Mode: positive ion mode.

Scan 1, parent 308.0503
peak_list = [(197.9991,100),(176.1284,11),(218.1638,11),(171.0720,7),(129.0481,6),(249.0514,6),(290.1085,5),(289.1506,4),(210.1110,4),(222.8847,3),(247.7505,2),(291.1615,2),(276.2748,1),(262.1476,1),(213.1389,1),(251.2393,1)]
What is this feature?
The ion is C15H15ClNO2S+. This scan alone may not settle the call. Some main peaks are unassigned, so the spectrum may be mixed. It comes off at 146 s.

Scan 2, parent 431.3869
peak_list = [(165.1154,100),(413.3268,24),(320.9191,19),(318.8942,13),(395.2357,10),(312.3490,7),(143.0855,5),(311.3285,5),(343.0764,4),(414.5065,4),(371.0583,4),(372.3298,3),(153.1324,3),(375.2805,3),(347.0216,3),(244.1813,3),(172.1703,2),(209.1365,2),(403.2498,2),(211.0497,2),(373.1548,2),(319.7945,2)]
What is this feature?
The ion is C29H51O2+. This scan alone may not settle the call. Some main peaks are unassigned, so the spectrum may be mixed. It comes off at 589 s.

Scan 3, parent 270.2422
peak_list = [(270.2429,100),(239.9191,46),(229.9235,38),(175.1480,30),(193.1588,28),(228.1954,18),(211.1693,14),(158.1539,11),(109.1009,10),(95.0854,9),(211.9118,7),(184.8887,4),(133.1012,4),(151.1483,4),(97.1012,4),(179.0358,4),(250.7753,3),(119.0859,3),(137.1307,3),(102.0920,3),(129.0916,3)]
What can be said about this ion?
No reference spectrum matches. Formula: undetermined. Precursor loses C3H6 to 228.1954, C3H9N to 211.1693. By mass alone: 158.1539 C9H20NO+, 151.1483 C11H19+, 109.1009 C8H13+, 97.1012 C7H13+, 95.0854 C7H11+. It comes off at 617 s.

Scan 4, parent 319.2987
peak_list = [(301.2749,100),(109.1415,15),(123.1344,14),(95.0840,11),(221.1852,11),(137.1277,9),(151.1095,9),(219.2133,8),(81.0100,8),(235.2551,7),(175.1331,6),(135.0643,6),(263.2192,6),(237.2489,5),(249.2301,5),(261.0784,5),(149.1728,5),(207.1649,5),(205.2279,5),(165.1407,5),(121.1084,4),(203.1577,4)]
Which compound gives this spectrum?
The ion is C22H39O+. This scan alone may not settle the call. Some main peaks are unassigned, so the spectrum may be mixed. It comes off at 718 s.

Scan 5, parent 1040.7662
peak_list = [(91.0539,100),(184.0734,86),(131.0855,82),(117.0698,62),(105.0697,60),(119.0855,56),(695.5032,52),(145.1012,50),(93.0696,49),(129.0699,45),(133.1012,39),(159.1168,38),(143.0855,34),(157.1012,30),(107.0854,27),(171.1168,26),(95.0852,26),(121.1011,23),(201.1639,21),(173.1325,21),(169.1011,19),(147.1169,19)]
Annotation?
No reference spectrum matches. Formula: undetermined. By mass alone: 173.1325 C13H17+, 171.1168 C13H15+, 169.1011 C13H13+, 159.1168 C12H15+, 157.1012 C12H13+, 147.1169 C11H15+, 145.1012 C11H13+, 143.0855 C11H11+, 133.1012 C10H13+, 131.0855 C10H11+, 129.0699 C10H9+, 121.1011 C9H13+, 119.0855 C9H11+, 117.0698 C9H9+, 107.0854 C8H11+, 105.0697 C8H9+, 95.0852 C7H11+, 93.0696 C7H9+, 91.0539 C7H7+. Possible markers: 91.0539 (benzyl or tropylium). It comes off at 1534 s.

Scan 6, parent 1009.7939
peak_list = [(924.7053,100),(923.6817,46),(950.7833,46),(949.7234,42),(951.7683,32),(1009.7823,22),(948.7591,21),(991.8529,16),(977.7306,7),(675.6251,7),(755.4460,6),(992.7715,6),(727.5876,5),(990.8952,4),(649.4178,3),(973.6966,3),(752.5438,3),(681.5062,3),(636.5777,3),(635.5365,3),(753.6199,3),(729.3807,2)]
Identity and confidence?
Tentative composition C65H105N2O6+. This ion alone may not settle the call. Estimated probability 0.59. It comes off at 1575 s.
Peaks: 727.5876: C46H79O6+ | 924.7053: C60H94NO6+ (loss of C5H11N) | 948.7591: C64H100O5+• | 949.7234: C63H97O6+ (loss of C2H8N2) | 950.7833: C63H102N2O4+• | 951.7683: C63H101NO5+• | 992.7715: C65H102NO6+ (loss of NH3)

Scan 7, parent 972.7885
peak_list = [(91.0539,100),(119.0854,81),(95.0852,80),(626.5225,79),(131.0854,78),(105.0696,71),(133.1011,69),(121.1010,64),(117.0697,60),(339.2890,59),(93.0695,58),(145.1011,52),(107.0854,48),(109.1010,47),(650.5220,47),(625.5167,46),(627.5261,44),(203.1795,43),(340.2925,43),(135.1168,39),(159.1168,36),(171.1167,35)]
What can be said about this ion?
Tentative composition C63H104NO6+. It comes off at 1599 s.

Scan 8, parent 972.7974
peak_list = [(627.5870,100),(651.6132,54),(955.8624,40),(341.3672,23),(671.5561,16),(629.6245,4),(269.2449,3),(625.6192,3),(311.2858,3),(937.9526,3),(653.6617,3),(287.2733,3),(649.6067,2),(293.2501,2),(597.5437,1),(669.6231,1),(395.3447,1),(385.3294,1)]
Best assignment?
Tentative composition C63H106NO6+. Estimated probability 0.84. It comes off at 1631 s.
Peaks: 627.5870: C46H75+

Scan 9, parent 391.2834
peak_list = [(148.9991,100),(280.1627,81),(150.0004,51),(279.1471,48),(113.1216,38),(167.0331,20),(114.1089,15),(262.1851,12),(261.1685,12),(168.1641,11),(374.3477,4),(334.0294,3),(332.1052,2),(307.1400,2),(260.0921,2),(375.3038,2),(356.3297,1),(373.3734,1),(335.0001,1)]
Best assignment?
Tentative composition C24H39O4+. Some main peaks are unassigned, so the spectrum may be mixed. It comes off at 1953 s.

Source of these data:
Organism or sample type: Homo sapiens
Study design: Plasma lipidomics of two patient cohorts sampled before and one hour after an intervention: exercise treadmill testing or a planned myocardial infarction. Each patient serves as their own control.
Sample: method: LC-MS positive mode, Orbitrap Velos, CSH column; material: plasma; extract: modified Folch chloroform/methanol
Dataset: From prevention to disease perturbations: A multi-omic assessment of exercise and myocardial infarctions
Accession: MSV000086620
